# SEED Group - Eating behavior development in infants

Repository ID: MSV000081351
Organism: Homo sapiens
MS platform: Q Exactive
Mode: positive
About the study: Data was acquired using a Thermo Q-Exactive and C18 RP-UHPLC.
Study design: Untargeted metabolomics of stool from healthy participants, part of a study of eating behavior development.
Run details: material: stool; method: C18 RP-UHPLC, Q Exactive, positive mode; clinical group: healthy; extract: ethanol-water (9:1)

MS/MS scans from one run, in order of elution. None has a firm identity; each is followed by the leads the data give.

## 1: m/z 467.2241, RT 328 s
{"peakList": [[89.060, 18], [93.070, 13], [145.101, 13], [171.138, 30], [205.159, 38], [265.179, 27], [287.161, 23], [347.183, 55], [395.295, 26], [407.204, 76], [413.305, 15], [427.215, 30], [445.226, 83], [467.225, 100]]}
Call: Ion C22H36NaO9+, likely [M+Na]+ of C22H36O9; structure open. Confidence 0.83.
Annotated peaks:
89.060: C4H9O2+
93.070: C7H9+
145.101: C11H13+
171.138: C10H19O2+
205.159: C14H21O+
265.179: C16H25O3+
287.161: C16H24NaO3+ loss of C6H12O6
407.204: C20H32NaO7+ loss of C2H4O2
467.225: precursor

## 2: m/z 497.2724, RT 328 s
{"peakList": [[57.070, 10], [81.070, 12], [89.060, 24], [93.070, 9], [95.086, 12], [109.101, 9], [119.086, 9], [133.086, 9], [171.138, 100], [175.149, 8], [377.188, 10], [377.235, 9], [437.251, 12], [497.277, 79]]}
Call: Neutral losses: C2H4O2 to 437.251. By mass alone: 119.086 C9H11+, 109.101 C8H13+, 95.086 C7H11+, 93.070 C7H9+, 89.060 C4H9O2+, 81.070 C6H9+, 57.070 C4H9+. Possible markers: 89.060 (polyethylene glycol unit).

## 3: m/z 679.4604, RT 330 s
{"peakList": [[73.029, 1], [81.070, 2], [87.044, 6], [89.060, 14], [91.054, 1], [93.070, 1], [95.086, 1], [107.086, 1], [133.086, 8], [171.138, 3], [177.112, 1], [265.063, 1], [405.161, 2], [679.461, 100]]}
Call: [M+Na]+ of C33H68O12; best candidate, uncertain: PPG (11), CC(O)COC(C)COC(C)COC(C)COC(C)COC(C)COC(C)COC(C)COC(C)COC(C)COC(C)CO. This ion alone may not settle the call. Confidence 0.58.
Annotated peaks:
73.029: C3H5O2+
81.070: C6H9+
87.044: C4H7O2+
89.060: C4H9O2+
91.054: C7H7+
93.070: C7H9+
95.086: C7H11+
107.086: C8H11+
171.138: C10H19O2+
177.112: C8H17O4+
679.461: precursor

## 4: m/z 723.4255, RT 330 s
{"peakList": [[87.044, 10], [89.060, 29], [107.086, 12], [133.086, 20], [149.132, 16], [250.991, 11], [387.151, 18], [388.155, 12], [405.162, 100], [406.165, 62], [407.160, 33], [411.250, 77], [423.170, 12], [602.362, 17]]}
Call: By mass alone: 149.132 C11H17+, 107.086 C8H11+, 89.060 C4H9O2+, 87.044 C4H7O2+. Possible markers: 89.060 (polyethylene glycol unit).

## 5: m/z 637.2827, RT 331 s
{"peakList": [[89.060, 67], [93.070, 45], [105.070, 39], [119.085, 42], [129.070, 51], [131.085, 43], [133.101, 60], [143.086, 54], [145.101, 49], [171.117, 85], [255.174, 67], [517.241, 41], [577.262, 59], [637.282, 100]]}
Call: Tentative composition C30H46NaO13+. Confidence 0.56.
Annotated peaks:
89.060: C4H9O2+
93.070: C7H9+
105.070: C8H9+
119.085: C9H11+
129.070: C10H9+
131.085: C10H11+
143.086: C11H11+
145.101: C11H13+
171.117: C13H15+
255.174: C18H23O+
577.262: C28H42NaO11+ loss of C2H4O2
637.282: precursor

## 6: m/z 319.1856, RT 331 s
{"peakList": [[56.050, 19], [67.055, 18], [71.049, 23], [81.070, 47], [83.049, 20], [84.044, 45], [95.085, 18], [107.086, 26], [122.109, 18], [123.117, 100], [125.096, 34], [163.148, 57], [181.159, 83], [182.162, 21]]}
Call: Ion C14H27N2O6+, likely [M+NH4]+ of C14H23NO6; structure open. This ion alone may not settle the call. Confidence 0.86.
Annotated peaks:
56.050: C3H6N+
67.055: C5H7+
71.049: C4H7O+
81.070: C6H9+
83.049: C5H7O+
84.044: C4H6NO+
95.085: C7H11+
107.086: C8H11+
123.117: C9H15+ loss of C5H12N2O6
125.096: C8H13O+ loss of C6H14N2O5
163.148: C12H19+ loss of C2H8N2O6
181.159: C12H21O+ loss of C2H6N2O5

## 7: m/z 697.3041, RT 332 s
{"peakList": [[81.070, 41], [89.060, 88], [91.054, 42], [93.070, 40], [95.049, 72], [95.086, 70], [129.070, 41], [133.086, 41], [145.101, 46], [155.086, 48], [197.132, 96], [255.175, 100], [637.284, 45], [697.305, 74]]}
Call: Neutral losses: C2H4O2 to 637.284. By mass alone: 155.086 C12H11+, 145.101 C11H13+, 129.070 C10H9+, 95.086 C7H11+, 93.070 C7H9+, 91.054 C7H7+, 89.060 C4H9O2+, 81.070 C6H9+. Possible markers: 91.054 (benzyl or tropylium), 89.060 (polyethylene glycol unit). Candidate ion formulas, none certain: C27H54O18P+, score 0.45; C29H49N2O17+, score 0.45; C34H49O15+, score 0.08.

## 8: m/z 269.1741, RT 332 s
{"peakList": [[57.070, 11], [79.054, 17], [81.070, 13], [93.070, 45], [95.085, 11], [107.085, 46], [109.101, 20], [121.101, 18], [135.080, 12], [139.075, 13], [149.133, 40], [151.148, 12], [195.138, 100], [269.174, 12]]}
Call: Ion C15H25O4+, likely [M+H]+ of C15H24O4; structure open. Confidence 0.75.
Annotated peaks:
57.070: C4H9+
79.054: C6H7+ loss of C9H18O4
81.070: C6H9+ loss of C9H16O4
93.070: C7H9+ loss of C8H16O4
95.085: C7H11+ loss of C8H14O4
107.085: C8H11+ loss of C7H14O4
109.101: C8H13+ loss of C7H12O4
121.101: C9H13+ loss of C6H12O4
135.080: C9H11O+ loss of C6H14O3
139.075: C8H11O2+ loss of C7H14O2
149.133: C11H17+ loss of C4H8O4
151.148: C11H19+ loss of C4H6O4
195.138: C12H19O2+ loss of C3H6O2
269.174: precursor

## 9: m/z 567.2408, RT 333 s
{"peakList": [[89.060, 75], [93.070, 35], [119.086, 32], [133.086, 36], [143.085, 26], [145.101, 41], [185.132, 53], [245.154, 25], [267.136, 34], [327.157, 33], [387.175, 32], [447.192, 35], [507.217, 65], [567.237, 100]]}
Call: Tentative composition C26H40NaO12+. Confidence 0.59.
Annotated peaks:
89.060: C4H9O2+
93.070: C7H9+
119.086: C9H11+
143.085: C11H11+
145.101: C11H13+
185.132: C14H17+
245.154: C16H21O2+
267.136: C16H20NaO2+
327.157: C18H24NaO4+
567.237: precursor

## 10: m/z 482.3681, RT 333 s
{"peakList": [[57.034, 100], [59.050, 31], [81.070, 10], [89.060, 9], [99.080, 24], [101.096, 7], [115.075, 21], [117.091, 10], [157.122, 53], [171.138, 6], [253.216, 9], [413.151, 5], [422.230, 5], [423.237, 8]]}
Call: Ion C24H52NO8+, likely [M+NH4]+ of C24H48O8; structure open. Confidence 0.87.
Ranked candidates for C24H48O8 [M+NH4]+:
0.10 C=CCOCC(C)OCC(C)OCC(C)OCC(C)OCC(C)OCC(C)OCC(C)O (in silico)
0.08 1,5,9,13,17,21,25,29-octaoxacyclodotriacontane, C1COCCCOCCCOCCCOCCCOCCCOCCCOCCCOC1
0.82 other
Annotated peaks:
57.034: C3H5O+
59.050: C3H7O+
81.070: C6H9+
89.060: C4H9O2+
99.080: C6H11O+
101.096: C6H13O+
115.075: C6H11O2+
117.091: C6H13O2+
157.122: C9H17O2+
171.138: C10H19O2+
253.216: C16H29O2+

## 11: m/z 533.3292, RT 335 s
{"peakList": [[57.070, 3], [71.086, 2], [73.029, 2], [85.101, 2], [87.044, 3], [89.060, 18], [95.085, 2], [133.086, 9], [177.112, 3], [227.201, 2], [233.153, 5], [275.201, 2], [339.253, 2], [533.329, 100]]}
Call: By mass alone: 95.085 C7H11+, 89.060 C4H9O2+, 87.044 C4H7O2+, 85.101 C6H13+, 73.029 C3H5O2+, 71.086 C5H11+, 57.070 C4H9+. Possible markers: 89.060 (polyethylene glycol unit). Candidate ion formulas, none certain: C27H49O10+, score 0.09.

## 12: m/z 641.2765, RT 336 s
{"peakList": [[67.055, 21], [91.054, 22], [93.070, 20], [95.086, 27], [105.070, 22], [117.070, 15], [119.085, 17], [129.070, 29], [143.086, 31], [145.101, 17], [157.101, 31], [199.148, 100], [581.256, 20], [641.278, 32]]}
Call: Neutral losses: C2H4O2 to 581.256. By mass alone: 157.101 C12H13+, 145.101 C11H13+, 143.086 C11H11+, 129.070 C10H9+, 119.085 C9H11+, 117.070 C9H9+, 105.070 C8H9+, 95.086 C7H11+, 93.070 C7H9+, 91.054 C7H7+, 67.055 C5H7+. Possible markers: 91.054 (benzyl or tropylium). Candidate ion formulas, none certain: C26H45N2O16+, score 0.31; C31H45O14+, score 0.10.

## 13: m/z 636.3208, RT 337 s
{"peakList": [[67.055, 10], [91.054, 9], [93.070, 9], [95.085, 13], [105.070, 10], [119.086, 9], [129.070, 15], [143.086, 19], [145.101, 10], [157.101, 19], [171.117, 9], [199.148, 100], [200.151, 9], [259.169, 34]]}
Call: By mass alone: 171.117 C13H15+, 157.101 C12H13+, 145.101 C11H13+, 143.086 C11H11+, 129.070 C10H9+, 119.086 C9H11+, 105.070 C8H9+, 95.085 C7H11+, 93.070 C7H9+, 91.054 C7H7+, 67.055 C5H7+.

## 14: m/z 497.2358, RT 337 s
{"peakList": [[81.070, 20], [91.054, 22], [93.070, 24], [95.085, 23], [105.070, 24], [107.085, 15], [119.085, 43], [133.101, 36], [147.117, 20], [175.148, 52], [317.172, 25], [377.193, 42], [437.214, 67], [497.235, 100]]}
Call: Neutral losses: C2H4O2 to 437.214, C6H12O6 to 317.172. By mass alone: 147.117 C11H15+, 119.085 C9H11+, 107.085 C8H11+, 105.070 C8H9+, 95.085 C7H11+, 93.070 C7H9+, 91.054 C7H7+, 81.070 C6H9+. Possible markers: 91.054 (benzyl or tropylium).

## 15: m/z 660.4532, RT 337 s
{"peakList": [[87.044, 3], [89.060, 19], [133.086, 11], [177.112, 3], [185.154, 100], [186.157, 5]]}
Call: [M+NH4]+ of C31H62O13, probably CCCCCCCCC(=O)OCCOCCOCCOCCOCCOCCOCCOCCOCCOCCOCCO. Class: Fatty Acyls. Confidence 0.72.
Ranked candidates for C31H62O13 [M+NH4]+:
0.72 CCCCCCCCC(=O)OCCOCCOCCOCCOCCOCCOCCOCCOCCOCCOCCO
0.28 other
Annotated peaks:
89.060: C4H9O2+ from *CCOCCO
185.154: C11H21O2+ from *CCOC(=O)CCCCCCCC

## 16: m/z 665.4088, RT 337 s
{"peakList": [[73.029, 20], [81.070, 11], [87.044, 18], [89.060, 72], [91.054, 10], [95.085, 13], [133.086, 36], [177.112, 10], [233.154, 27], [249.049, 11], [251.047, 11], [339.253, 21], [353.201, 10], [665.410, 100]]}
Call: [M+Na]+ of C31H62O13; best candidate, uncertain: CCCCCCCCC(=O)OCCOCCOCCOCCOCCOCCOCCOCCOCCOCCOCCO. Class: Fatty Acyls. This ion alone may not settle the call. Confidence 0.67.
Annotated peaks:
73.029: C3H5O2+
81.070: C6H9+
87.044: C4H7O2+
89.060: C4H9O2+
91.054: C7H7+
95.085: C7H11+
177.112: C8H17O4+
233.154: C15H21O2+
339.253: C20H35O4+
665.410: precursor

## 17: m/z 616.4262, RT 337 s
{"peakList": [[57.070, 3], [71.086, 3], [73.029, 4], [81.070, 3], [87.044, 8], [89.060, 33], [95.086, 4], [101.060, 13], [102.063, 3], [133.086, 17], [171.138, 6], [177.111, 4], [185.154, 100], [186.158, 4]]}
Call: [M+NH4]+ of C29H58O12; best candidate, uncertain: CCCCCCCCC(=O)OCCOCCOCCOCCOCCOCCOCCOCCOCCOCCO. Class: Fatty Acyls. Confidence 0.62.
Ranked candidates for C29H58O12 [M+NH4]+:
0.62 CCCCCCCCC(=O)OCCOCCOCCOCCOCCOCCOCCOCCOCCOCCO
0.38 other
Annotated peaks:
73.029: C3H5O2+
87.044: C4H7O2+
89.060: C4H9O2+
95.086: C7H11+
101.060: C5H9O2+
171.138: C10H19O2+
177.111: C8H17O4+
185.154: C11H21O2+

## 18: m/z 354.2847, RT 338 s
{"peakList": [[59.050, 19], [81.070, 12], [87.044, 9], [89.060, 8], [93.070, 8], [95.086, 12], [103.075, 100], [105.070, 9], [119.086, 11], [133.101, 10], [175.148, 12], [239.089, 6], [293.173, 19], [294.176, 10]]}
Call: Tentative composition C17H40NO6+. Confidence 0.58.
Ranked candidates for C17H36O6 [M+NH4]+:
0.19 1,7-bis[2-(2-methoxyethoxy)ethoxy]heptane, COCCOCCOCCCCCCCOCCOCCOC
0.81 other
Annotated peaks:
59.050: C3H7O+
81.070: C6H9+
87.044: C4H7O2+
89.060: C4H9O2+
93.070: C7H9+
95.086: C7H11+
103.075: C5H11O2+
105.070: C8H9+
119.086: C9H11+
175.148: C13H19+ loss of C4H21NO6

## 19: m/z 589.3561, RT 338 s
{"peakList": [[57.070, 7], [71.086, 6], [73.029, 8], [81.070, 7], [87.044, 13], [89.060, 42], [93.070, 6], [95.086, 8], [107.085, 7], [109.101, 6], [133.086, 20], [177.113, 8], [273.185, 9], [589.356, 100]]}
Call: Ion C28H54NaO11+, likely [M+Na]+ of C28H54O11; structure open. This ion alone may not settle the call. Confidence 0.88.
Annotated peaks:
57.070: C4H9+
71.086: C5H11+
73.029: C3H5O2+
81.070: C6H9+
87.044: C4H7O2+
89.060: C4H9O2+
93.070: C7H9+
95.086: C7H11+
107.085: C8H11+
109.101: C8H13+
177.113: C8H17O4+
273.185: C18H25O2+
589.356: precursor

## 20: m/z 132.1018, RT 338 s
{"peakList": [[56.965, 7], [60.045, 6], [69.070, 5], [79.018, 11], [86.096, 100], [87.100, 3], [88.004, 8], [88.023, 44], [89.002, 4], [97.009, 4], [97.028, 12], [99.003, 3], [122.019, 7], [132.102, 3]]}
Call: [M+H]+ of C6H13NO2; a weak lead is Leucine, CC(C)CC(N)C(=O)O or something close to it. Class: Carboxylic acids and derivatives. Confidence 0.50.
Ranked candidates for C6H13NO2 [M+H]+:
0.50 Leucine, CC(C)CC(N)C(=O)O
0.08 Isoleucine, CCC(C)C(N)C(=O)O
0.03 Norleucine, CCCCC(N)C(=O)O
0.39 other
Annotated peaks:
60.045: C2H6NO+ loss of C4H8O
69.070: C5H9+ loss of CH5NO2
86.096: C5H12N+ loss of CH2O2
132.102: precursor

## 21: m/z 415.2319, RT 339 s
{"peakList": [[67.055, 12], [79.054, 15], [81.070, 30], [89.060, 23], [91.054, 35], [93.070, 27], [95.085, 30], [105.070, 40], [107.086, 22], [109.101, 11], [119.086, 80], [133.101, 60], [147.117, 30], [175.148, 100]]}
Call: Ion C21H35O8+, likely [M+H]+ of C21H34O8; structure open. Confidence 0.87.
Ranked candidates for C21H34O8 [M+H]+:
0.11 CC(=O)OC(C)C=CC1=C(C)CC(OC2OC(CO)C(O)C(O)C2O)CC1(C)C (in silico)
0.89 other
Annotated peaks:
67.055: C5H7+
79.054: C6H7+
81.070: C6H9+
89.060: C4H9O2+
91.054: C7H7+
93.070: C7H9+
95.085: C7H11+
105.070: C8H9+
107.086: C8H11+
109.101: C8H13+
119.086: C9H11+
147.117: C11H15+
175.148: C13H19+

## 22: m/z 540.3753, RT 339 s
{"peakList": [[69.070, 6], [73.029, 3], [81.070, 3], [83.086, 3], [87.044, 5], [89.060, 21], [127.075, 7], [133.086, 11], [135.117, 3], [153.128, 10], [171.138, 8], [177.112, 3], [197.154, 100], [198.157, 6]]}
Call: Ion C26H54NO10+, likely [M+NH4]+ of C26H50O10; structure open. A better scan would help confirm this. Confidence 0.71.
Annotated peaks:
69.070: C5H9+
87.044: C4H7O2+
89.060: C4H9O2+
127.075: C7H11O2+
153.128: C10H17O+
171.138: C10H19O2+
197.154: C12H21O2+

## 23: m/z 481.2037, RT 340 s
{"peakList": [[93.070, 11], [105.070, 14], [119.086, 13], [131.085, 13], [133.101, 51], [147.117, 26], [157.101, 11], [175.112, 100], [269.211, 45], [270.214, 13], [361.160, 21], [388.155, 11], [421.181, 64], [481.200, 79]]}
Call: Neutral losses: C2H4O2 to 421.181. By mass alone: 157.101 C12H13+, 147.117 C11H15+, 131.085 C10H11+, 119.086 C9H11+, 105.070 C8H9+, 93.070 C7H9+. Candidate ion formulas, none certain: C19H33N2O12+, score 0.32; C22H34NaO10+, score 0.15.

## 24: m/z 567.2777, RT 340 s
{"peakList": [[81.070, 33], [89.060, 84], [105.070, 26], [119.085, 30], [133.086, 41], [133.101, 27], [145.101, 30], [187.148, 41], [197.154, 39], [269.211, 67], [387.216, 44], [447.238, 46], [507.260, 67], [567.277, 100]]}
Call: Ion C27H44NaO11+, likely [M+Na]+ of C27H44O11; structure open. This ion alone may not settle the call. Confidence 0.75.
Annotated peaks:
81.070: C6H9+
89.060: C4H9O2+
105.070: C8H9+
119.085: C9H11+
145.101: C11H13+
187.148: C14H19+
197.154: C12H21O2+
269.211: C16H29O3+
387.216: C21H32NaO5+ loss of C6H12O6
447.238: C25H35O7+ loss of C2H9NaO4
507.260: C27H39O9+ loss of H5NaO2
567.277: precursor

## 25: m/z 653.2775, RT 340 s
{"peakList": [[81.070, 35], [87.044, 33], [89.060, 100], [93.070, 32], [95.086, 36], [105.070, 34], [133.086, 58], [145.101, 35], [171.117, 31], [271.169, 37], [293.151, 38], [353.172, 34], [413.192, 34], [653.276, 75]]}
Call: By mass alone: 171.117 C13H15+, 145.101 C11H13+, 105.070 C8H9+, 95.086 C7H11+, 93.070 C7H9+, 89.060 C4H9O2+, 87.044 C4H7O2+, 81.070 C6H9+. Possible markers: 89.060 (polyethylene glycol unit). Candidate ion formulas, none certain: C25H50O17P+, score 0.16; C27H45N2O16+, score 0.13.

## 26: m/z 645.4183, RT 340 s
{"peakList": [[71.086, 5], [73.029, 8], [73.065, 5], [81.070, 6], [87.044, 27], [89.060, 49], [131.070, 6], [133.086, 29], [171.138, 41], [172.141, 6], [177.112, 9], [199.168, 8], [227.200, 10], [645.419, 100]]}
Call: By mass alone: 89.060 C4H9O2+, 87.044 C4H7O2+, 81.070 C6H9+, 73.065 C4H9O+, 73.029 C3H5O2+, 71.086 C5H11+. Possible markers: 89.060 (polyethylene glycol unit). Candidate ion formulas, none certain: C34H61O11+, score 0.18.

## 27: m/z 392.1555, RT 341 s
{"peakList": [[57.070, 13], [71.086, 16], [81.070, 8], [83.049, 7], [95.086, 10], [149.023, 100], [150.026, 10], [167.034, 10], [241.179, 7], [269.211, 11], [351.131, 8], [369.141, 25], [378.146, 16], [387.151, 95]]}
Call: By mass alone: 95.086 C7H11+, 81.070 C6H9+, 71.086 C5H11+, 57.070 C4H9+.

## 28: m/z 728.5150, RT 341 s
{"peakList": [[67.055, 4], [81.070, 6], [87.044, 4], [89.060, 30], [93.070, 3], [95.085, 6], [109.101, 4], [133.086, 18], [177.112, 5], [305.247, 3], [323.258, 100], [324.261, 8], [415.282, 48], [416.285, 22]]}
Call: Tentative composition C36H74NO13+. Confidence 0.51.
Annotated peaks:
67.055: C5H7+
81.070: C6H9+
87.044: C4H7O2+
89.060: C4H9O2+
95.085: C7H11+
177.112: C8H17O4+
323.258: C20H35O3+

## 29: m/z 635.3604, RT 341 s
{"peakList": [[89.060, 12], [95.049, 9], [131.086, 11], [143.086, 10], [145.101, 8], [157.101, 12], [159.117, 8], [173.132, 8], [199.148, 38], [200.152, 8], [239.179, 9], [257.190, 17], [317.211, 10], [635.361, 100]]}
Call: Ion C29H56NaO13+, likely [M+Na]+ of C29H56O13; structure open. This ion alone may not settle the call. Confidence 0.85.
Annotated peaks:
89.060: C4H9O2+
95.049: C6H7O+
131.086: C10H11+
143.086: C11H11+
145.101: C11H13+
157.101: C12H13+
159.117: C12H15+
173.132: C13H17+
199.148: C15H19+
239.179: C18H23+
257.190: C18H25O+
317.211: C20H29O3+
635.361: precursor
